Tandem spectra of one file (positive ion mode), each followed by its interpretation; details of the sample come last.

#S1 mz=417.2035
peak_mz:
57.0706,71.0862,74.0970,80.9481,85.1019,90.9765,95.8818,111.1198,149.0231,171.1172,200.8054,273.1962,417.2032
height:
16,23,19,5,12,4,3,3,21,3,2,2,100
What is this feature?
Ion C22H34KO5+, likely [M+K]+ of C22H34O5; structure open. Another ion of the same compound would help confirm this. (p = 0.89). tR 8.9 min.

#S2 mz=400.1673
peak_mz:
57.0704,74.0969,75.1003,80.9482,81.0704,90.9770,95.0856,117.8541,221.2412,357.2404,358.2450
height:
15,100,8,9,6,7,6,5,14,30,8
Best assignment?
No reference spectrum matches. Formula candidates: C22H27NO4P+ 0.26. Low-mass fragments fit 95.0856 C7H11+, 81.0704 C6H9+, 74.0969 C4H12N+, 57.0704 C4H9+. tR 9.1 min.

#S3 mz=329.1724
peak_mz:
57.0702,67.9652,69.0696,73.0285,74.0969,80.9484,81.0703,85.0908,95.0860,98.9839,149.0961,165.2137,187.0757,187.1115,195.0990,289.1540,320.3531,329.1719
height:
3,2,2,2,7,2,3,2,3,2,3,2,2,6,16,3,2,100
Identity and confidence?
Fragment formulas: 195.0990 C9H16NaO3+, 187.1115 C13H15O+, 149.0961 C10H13O+, 95.0860 C7H11+, 81.0703 C6H9+, 57.0702 C4H9+. Ion formula probably C18H26NaO4+. (p = 0.81). tR 8.8 min.

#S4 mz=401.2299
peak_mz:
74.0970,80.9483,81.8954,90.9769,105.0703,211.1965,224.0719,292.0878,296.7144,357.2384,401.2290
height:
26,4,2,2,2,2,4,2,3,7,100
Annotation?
The ion is C22H34NaO5+. Another ion of the same compound would help confirm this. tR 8.7 min.

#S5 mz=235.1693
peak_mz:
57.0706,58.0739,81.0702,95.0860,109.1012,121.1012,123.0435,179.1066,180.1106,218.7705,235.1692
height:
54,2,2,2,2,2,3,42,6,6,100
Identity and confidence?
Fragments: 179.1066 C11H15O2+, 123.0435 C7H7O2+, 57.0706 C4H9+. [M+H]+ of C15H22O2, probably 3,5-Ditert-butyl-4-hydroxybenzaldehyde, CC(C)(C)c1cc(C=O)cc(C(C)(C)C)c1O. (p = 0.86). tR 9.1 min.
Candidates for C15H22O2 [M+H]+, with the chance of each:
3,5-Ditert-butyl-4-hydroxybenzaldehyde, CC(C)(C)c1cc(C=O)cc(C(C)(C)C)c1O (86%)
3,5-Di-tert-butylsalicylaldehyde, CC(C)(C)c1cc(C=O)c(O)c(C(C)(C)C)c1 (6%)
something else (8%)

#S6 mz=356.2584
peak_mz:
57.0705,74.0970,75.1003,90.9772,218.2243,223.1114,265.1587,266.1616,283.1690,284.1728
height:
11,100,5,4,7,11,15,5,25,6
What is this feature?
Fragments: 283.1690 C19H23O2+, 74.0970 C4H12N+, 57.0705 C4H9+. Ion C23H34NO2+, likely [M+H]+ of C23H33NO2; structure open. (p = 0.73). tR 9.1 min.

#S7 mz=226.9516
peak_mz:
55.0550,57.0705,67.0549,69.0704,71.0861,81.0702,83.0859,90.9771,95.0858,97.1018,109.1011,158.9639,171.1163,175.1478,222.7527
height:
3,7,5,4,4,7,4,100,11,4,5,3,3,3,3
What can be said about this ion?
Probably not a sample metabolite as such: salt cluster ion, C3H3O6Na4+. (p = 0.97). tR 9.0 min.

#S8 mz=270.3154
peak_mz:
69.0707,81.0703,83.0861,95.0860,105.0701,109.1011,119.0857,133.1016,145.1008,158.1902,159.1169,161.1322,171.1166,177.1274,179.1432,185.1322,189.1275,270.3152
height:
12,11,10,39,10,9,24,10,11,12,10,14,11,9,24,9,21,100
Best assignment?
Main product ions: 158.1902 C10H24N+, 83.0861 C6H11+, 69.0707 C5H9+. Ion formula probably C18H40N+. tR 8.8 min.

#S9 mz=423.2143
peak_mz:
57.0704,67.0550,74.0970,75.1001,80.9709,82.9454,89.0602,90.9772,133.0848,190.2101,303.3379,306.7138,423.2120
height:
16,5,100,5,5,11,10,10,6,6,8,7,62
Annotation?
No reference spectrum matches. No confident formula. Low-mass fragments fit 89.0602 C4H9O2+, 74.0970 C4H12N+, 57.0704 C4H9+. tR 9.0 min.

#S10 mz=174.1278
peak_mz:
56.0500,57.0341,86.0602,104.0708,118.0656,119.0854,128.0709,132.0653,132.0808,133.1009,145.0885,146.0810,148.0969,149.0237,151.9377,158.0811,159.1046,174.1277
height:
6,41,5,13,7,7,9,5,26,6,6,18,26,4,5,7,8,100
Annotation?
Fragment formulas: 133.1009 C10H13+, 132.0808 C9H10N+, 119.0854 C9H11+, 118.0656 C8H8N+. Ion formula probably C12H16N+. tR 8.8 min.

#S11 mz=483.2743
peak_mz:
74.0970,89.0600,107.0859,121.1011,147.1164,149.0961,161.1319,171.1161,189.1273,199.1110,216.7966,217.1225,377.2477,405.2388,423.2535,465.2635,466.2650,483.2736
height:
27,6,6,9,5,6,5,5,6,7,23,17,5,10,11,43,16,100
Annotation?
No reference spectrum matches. No confident formula. Neutral losses: C2H4O2 to 423.2535. Low-mass fragments fit 149.0961 C10H13O+, 121.1011 C9H13+, 107.0859 C8H11+, 89.0600 C4H9O2+, 74.0970 C4H12N+. tR 8.8 min.

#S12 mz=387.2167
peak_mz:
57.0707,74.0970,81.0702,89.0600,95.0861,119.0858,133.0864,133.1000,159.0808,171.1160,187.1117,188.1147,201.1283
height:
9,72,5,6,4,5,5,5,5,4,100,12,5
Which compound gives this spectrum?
Ion C23H31O5+, likely [M+H]+ of C23H30O5; structure open. Likely class: Prenol lipids. This scan alone may not settle the call. (p = 0.89). tR 8.9 min.

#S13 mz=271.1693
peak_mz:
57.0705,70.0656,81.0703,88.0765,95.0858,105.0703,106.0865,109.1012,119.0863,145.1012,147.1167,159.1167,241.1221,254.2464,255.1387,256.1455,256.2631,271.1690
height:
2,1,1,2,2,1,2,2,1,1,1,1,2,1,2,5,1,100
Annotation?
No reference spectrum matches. No confident formula. Low-mass fragments fit 159.1167 C12H15+, 109.1012 C8H13+, 106.0865 C4H12NO2+, 105.0703 C8H9+, 95.0858 C7H11+, 81.0703 C6H9+, 70.0656 C4H8N+, 57.0705 C4H9+. Possible markers: 70.0656 (proline immonium). tR 9.0 min.

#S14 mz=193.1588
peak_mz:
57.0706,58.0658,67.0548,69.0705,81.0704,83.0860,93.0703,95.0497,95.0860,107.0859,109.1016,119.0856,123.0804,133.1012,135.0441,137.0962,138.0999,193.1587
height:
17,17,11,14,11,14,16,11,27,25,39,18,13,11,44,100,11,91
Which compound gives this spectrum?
Fragment formulas: 137.0962 C9H13O+, 109.1016 C8H13+. Ion C13H21O+, likely [M+H]+ of C13H20O; structure open. (p = 0.80). tR 8.7 min.

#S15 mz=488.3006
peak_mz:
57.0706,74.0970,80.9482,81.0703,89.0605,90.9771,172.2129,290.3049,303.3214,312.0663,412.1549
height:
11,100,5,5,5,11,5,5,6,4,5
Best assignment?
Assigned ions: 81.0703 C6H9+, 74.0970 C4H12N+, 57.0706 C4H9+. Ion formula probably C28H42NO6+. (p = 0.64). tR 8.8 min.

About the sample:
Source given for the study: environmental samples
Acquired on: Q Exactive HF
Preparation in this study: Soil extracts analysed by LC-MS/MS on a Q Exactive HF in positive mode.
Setting: forest
Material: forest soil
Method: positive mode LC-MS/MS, Q Exactive HF
Dataset: Tuebingen Forest Soil Meta-Metabolome
MassIVE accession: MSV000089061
